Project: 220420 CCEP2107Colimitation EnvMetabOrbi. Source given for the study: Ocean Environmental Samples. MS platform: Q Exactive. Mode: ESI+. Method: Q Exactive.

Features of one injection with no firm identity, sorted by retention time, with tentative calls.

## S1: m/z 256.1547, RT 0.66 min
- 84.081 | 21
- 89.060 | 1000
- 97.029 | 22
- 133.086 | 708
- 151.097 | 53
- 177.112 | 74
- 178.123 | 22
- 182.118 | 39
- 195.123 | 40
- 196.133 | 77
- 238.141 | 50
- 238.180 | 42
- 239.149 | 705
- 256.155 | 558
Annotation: Tentative composition C13H22NO4+. This ion alone may not settle the call. (p = 0.76).
Peak formulas, by exact mass: 89.060 = C4H9O2+; 133.086 = C6H13O3+; 151.097 = C6H15O4+; 177.112 = C8H17O4+; 196.133 = C11H18NO2+; 256.155 = C13H22NO4+ precursor

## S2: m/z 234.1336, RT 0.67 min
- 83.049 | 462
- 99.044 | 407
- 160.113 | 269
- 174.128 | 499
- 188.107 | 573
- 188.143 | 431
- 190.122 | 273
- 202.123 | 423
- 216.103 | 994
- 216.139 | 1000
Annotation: Tentative composition C10H20NO5+. This ion alone may not settle the call.

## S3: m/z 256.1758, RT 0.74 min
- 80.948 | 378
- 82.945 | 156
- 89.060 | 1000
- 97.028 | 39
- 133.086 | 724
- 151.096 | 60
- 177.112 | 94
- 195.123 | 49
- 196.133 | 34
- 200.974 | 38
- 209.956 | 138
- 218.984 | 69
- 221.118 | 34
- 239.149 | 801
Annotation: Likely pentaethylene glycol, OCCOCCOCCOCCOCCO (C10H22O6, [M+NH4]+). Class: Organooxygen compounds. (p = 0.88).
Structure candidates for C10H22O6 [M+NH4]+, most likely first: pentaethylene glycol, OCCOCCOCCOCCOCCO (0.88); none of these (0.12)
Peak formulas, by exact mass: 89.060 = C4H9O2+ (piece *CCOCCO); 133.086 = C6H13O3+ (piece *CCOCCOCCO); 151.096 = C6H15O4+ (piece *OCCOCCOCCO); 177.112 = C8H17O4+ (piece *CCOCCOCCOCCO); 195.123 = C8H19O5+ (piece *OCCOCCOCCOCCO); 239.149 = C10H23O6+

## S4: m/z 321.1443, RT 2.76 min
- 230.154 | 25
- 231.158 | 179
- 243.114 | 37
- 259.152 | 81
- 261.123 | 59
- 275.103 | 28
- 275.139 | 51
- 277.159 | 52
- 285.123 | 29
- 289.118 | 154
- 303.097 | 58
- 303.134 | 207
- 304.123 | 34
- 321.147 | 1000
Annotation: Precursor loses H2O to 303.134, CH4O to 289.118, CH2O2 to 275.139, C2H4O2 to 261.123. No formula scored well. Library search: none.

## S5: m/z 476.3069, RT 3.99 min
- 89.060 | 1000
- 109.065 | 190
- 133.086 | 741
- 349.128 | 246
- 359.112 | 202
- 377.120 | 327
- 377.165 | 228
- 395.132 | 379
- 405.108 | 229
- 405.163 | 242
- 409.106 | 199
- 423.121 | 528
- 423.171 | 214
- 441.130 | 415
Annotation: Likely decaethylene glycol, OCCOCCOCCOCCOCCOCCOCCOCCOCCOCCO (C20H42O11, [M+NH4]+). Some main peaks are unassigned, so the spectrum may be mixed.

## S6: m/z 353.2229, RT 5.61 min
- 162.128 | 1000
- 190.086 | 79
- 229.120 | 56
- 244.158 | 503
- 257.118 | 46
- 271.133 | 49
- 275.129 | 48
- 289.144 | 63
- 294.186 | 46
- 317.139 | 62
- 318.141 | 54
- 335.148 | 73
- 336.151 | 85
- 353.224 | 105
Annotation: Tentative composition C22H29N2O2+. (p = 0.80).
Peak formulas, by exact mass: 162.128 = C11H16N+; 190.086 = C11H12NO2+; 244.158 = C15H20N2O+•; 294.186 = C20H24NO+; 353.224 = C22H29N2O2+ precursor

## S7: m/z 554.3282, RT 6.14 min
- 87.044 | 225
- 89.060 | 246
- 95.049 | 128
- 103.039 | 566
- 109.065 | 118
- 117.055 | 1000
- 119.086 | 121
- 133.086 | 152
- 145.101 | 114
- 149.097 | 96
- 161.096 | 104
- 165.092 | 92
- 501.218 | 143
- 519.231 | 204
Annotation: Low-mass fragments fit 149.097 C10H13O+, 145.101 C11H13+, 133.086 C6H13O3+, 119.086 C9H11+, 117.055 C5H9O3+, 109.065 C7H9O+, 103.039 C4H7O3+, 95.049 C6H7O+, 89.060 C4H9O2+, 87.044 C4H7O2+. Commonly read as 133.086 (polyethylene glycol unit), 89.060 (polyethylene glycol unit), though other structures fit. No formula scored well. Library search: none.

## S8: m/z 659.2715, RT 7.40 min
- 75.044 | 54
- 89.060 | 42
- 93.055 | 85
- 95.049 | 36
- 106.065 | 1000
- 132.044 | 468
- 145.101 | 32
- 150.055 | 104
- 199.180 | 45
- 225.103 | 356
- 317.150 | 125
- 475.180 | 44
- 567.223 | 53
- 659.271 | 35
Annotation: C35H39N4O9+; most likely C35H38N4O9 as [M+H]+. No structure assigned. Class: Benzene and substituted derivatives. (p = 0.89).
Structure candidates for C35H38N4O9 [M+H]+, most likely first: O=C(Nc1ccc(Cc2ccc(NC(=O)OCC(O)CO)cc2)cc1)Nc1ccc(Cc2ccc(NC(=O)OCC(O)CO)cc2)cc1 (in silico) (0.20); none of these (0.80)
Peak formulas, by exact mass: 75.044 = C3H7O2+; 93.055 = C3H9O3+; 106.065 = C7H8N+; 132.044 = C8H6NO+; 150.055 = C8H8NO2+; 199.180 = C11H23N2O+; 225.103 = C14H13N2O+; 317.150 = C17H21N2O4+; 659.271 = C35H39N4O9+ precursor

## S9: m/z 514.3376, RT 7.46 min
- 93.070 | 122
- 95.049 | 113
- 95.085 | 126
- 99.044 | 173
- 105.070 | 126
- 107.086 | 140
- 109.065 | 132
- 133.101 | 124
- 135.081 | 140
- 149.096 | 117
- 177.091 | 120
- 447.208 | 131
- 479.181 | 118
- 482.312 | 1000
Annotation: Tentative composition C27H48NO8+. (p = 0.73).
Peak formulas, by exact mass: 93.070 = C7H9+; 95.049 = C6H7O+; 95.085 = C7H11+; 99.044 = C5H7O2+; 105.070 = C8H9+; 107.086 = C8H11+; 109.065 = C7H9O+; 133.101 = C10H13+; 135.081 = C9H11O+; 149.096 = C10H13O+; 177.091 = C11H13O2+; 482.312 = C26H44NO7+

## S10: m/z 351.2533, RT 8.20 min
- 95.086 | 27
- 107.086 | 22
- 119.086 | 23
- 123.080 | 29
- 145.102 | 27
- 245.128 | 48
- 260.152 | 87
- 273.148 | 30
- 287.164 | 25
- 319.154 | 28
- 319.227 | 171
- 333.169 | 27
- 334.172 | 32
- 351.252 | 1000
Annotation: Tentative composition C21H35O4+. (p = 0.88).
Structure candidates for C21H34O4 [M+H]+, most likely first: Pregnanetriolone, CC(O)C1(O)CCC2C3CCC4CC(O)CCC4(C)C3C(=O)CC21C (0.23); none of these (0.77)
Peak formulas, by exact mass: 95.086 = C7H11+; 107.086 = C8H11+; 119.086 = C9H11+; 123.080 = C8H11O+; 145.102 = C11H13+; 319.227 = C20H31O3+; 351.252 = C21H35O4+ precursor

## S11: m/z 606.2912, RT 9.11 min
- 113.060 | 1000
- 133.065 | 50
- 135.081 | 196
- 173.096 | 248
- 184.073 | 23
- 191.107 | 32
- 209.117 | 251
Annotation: C31H44NO11+; most likely C31H40O11 as [M+NH4]+. No structure assigned. Class: Benzene and substituted derivatives. (p = 0.79).
Peak formulas, by exact mass: 113.060 = C6H9O2+; 133.065 = C9H9O+; 135.081 = C9H11O+; 173.096 = C12H13O+; 209.117 = C12H17O3+

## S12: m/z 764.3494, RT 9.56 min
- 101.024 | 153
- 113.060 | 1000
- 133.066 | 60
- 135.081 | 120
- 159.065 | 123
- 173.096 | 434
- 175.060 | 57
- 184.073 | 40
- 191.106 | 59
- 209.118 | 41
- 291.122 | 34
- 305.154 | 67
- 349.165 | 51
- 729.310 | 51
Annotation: C38H54NO15+; most likely C38H50O15 as [M+NH4]+. No structure assigned. (p = 0.72).
Peak formulas, by exact mass: 101.024 = C4H5O3+; 113.060 = C6H9O2+; 133.066 = C9H9O+; 135.081 = C9H11O+; 159.065 = C7H11O4+; 173.096 = C12H13O+; 175.060 = C7H11O5+; 191.106 = C12H15O2+; 209.118 = C12H17O3+; 305.154 = C21H21O2+; 349.165 = C19H25O6+

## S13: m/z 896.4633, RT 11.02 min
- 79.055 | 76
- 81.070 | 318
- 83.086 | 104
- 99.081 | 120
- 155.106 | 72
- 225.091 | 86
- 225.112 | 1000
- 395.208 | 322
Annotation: Low-mass fragments fit 99.081 C6H11O+, 83.086 C6H11+, 81.070 C6H9+, 79.055 C6H7+. No formula scored well. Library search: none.
